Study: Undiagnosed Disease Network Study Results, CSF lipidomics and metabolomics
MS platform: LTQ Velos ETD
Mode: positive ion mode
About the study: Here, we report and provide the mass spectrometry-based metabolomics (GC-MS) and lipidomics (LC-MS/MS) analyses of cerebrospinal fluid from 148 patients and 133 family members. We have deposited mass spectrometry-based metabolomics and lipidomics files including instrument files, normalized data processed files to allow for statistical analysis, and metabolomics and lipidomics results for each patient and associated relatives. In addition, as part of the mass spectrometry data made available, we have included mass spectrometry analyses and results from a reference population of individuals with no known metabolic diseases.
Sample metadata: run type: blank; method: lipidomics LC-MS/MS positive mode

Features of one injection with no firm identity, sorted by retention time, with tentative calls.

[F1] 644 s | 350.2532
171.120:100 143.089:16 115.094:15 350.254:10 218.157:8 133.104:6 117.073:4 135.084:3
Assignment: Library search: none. Formula candidates: C21H36NOS+, score 0.52. Top candidate: [M+H]+ of C21H35NOS. Assuming C21H36NOS+: assigned ions: 218.157 C11H24NOS+, 171.120 C10H19S+, 143.089 C8H15S+, 133.104 C7H17S+, 117.073 C6H13S+.

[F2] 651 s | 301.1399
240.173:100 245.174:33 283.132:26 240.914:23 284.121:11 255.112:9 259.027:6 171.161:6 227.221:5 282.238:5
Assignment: The ion is C16H22NaO4+. Another ion of the same compound would help confirm this.

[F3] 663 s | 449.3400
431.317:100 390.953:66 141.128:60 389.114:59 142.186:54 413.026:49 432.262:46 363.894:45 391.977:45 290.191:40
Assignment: Tentative composition C26H45N2O4+. This scan alone may not settle the call. Much of the strong signal is not assigned to this ion.

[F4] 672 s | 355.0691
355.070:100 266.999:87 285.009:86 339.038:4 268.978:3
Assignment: Reads as siloxane background ion.

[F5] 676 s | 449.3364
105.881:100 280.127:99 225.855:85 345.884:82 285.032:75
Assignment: Tentative composition C26H45N2O4+. This scan alone may not settle the call.

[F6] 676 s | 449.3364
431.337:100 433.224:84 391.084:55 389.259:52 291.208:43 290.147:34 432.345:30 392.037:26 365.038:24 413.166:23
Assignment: Tentative composition C26H45N2O4+. This scan alone may not settle the call. Much of the strong signal is not assigned to this ion.

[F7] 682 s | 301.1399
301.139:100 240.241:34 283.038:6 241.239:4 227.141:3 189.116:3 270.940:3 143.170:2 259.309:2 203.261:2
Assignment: Tentative composition C16H22NaO4+. Another ion of the same compound would help confirm this.

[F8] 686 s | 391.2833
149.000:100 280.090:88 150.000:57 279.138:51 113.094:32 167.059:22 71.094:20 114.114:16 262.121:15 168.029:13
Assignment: Tentative composition C24H39O4+. This scan alone may not settle the call. Much of the strong signal is not assigned to this ion.

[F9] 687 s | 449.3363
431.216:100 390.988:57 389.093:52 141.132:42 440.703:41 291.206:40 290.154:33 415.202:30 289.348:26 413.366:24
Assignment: Tentative composition C26H45N2O4+. This scan alone may not settle the call. Much of the strong signal is not assigned to this ion.

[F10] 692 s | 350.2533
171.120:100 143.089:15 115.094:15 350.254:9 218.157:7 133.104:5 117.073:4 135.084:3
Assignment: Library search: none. Formula candidates: C21H36NOS+, score 0.56. Top candidate: [M+H]+ of C21H35NOS. Assuming C21H36NOS+: assigned ions: 218.157 C11H24NOS+, 171.120 C10H19S+, 143.089 C8H15S+, 133.104 C7H17S+, 117.073 C6H13S+.

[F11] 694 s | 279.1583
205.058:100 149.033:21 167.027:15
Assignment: The ion is C16H23O4+. This scan alone may not settle the call. Much of the strong signal is not assigned to this ion.

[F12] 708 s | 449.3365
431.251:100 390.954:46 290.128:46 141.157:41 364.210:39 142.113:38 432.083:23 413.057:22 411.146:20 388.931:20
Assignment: Tentative composition C26H45N2O4+. This scan alone may not settle the call. Much of the strong signal is not assigned to this ion.

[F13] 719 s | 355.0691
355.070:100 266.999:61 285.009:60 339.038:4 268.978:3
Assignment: Reads as siloxane background ion.

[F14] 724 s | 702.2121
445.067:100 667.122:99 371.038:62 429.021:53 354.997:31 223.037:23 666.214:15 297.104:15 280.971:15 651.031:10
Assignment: Reads as siloxane background ion. This scan alone may not settle the call.

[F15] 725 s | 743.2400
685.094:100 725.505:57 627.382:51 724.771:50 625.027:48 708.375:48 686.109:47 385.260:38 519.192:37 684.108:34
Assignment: Tentative composition C33H43O19+. Much of the strong signal is not assigned to this ion.

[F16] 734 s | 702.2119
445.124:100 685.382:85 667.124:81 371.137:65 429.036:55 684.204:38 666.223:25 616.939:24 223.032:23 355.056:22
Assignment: Reads as siloxane background ion. This scan alone may not settle the call.

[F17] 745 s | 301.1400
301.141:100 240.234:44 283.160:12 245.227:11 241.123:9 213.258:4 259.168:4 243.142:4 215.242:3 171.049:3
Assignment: The ion is C16H22NaO4+. This scan alone may not settle the call.

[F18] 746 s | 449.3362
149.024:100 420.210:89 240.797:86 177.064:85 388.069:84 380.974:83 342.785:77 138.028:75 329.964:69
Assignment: Tentative composition C26H45N2O4+. This scan alone may not settle the call.

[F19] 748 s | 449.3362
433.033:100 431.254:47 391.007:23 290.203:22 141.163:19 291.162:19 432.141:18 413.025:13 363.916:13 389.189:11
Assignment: Tentative composition C26H45N2O4+. This scan alone may not settle the call. Much of the strong signal is not assigned to this ion.

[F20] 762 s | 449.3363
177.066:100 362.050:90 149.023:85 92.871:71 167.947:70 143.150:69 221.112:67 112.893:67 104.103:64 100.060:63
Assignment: Tentative composition C26H45N2O4+. This scan alone may not settle the call.

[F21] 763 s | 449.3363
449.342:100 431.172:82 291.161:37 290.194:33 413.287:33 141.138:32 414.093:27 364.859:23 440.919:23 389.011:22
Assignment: Tentative composition C26H45N2O4+. This scan alone may not settle the call. Much of the strong signal is not assigned to this ion.

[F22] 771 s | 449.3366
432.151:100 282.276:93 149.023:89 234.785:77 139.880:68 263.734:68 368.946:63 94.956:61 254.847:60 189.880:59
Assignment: Tentative composition C26H45N2O4+. This scan alone may not settle the call.

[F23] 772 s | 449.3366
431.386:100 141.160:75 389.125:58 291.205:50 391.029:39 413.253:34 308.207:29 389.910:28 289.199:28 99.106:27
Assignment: Tentative composition C26H45N2O4+. This scan alone may not settle the call. Much of the strong signal is not assigned to this ion.

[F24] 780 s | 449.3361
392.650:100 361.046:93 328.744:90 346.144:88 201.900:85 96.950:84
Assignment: Tentative composition C26H45N2O4+. This scan alone may not settle the call.

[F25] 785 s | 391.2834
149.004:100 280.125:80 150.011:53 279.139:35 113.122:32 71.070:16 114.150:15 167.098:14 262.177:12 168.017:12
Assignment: Tentative composition C24H39O4+. This scan alone may not settle the call. Much of the strong signal is not assigned to this ion.

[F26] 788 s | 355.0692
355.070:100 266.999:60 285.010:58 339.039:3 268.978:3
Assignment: Reads as siloxane background ion.

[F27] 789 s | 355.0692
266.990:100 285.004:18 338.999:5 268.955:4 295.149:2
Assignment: Reads as siloxane background ion. This scan alone may not settle the call.

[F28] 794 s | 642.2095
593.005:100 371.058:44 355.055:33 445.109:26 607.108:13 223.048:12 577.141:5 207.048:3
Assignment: Reads as siloxane background ion. This scan alone may not settle the call.

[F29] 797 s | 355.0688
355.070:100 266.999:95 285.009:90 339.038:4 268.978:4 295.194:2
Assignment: Reads as siloxane background ion.

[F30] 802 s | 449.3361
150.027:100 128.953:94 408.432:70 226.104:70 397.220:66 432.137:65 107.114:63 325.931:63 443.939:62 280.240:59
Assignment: Tentative composition C26H45N2O4+. This scan alone may not settle the call.

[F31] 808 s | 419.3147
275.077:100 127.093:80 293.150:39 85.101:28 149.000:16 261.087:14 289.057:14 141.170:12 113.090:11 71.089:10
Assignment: The ion is C26H43O4+. This scan alone may not settle the call. Much of the strong signal is not assigned to this ion.

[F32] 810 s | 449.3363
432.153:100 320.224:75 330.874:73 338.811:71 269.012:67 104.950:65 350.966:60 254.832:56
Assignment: Tentative composition C26H45N2O4+. This scan alone may not settle the call.

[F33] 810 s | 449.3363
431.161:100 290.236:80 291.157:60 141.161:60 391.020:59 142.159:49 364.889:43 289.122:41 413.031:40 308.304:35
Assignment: Tentative composition C26H45N2O4+. This scan alone may not settle the call. Much of the strong signal is not assigned to this ion.

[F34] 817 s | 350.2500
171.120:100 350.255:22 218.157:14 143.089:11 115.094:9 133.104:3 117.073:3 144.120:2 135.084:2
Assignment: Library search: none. Formula candidates: C21H36NOS+, score 0.82. Top candidate: [M+H]+ of C21H35NOS. Assuming C21H36NOS+: fragments: 218.157 C11H24NOS+, 171.120 C10H19S+, 143.089 C8H15S+.
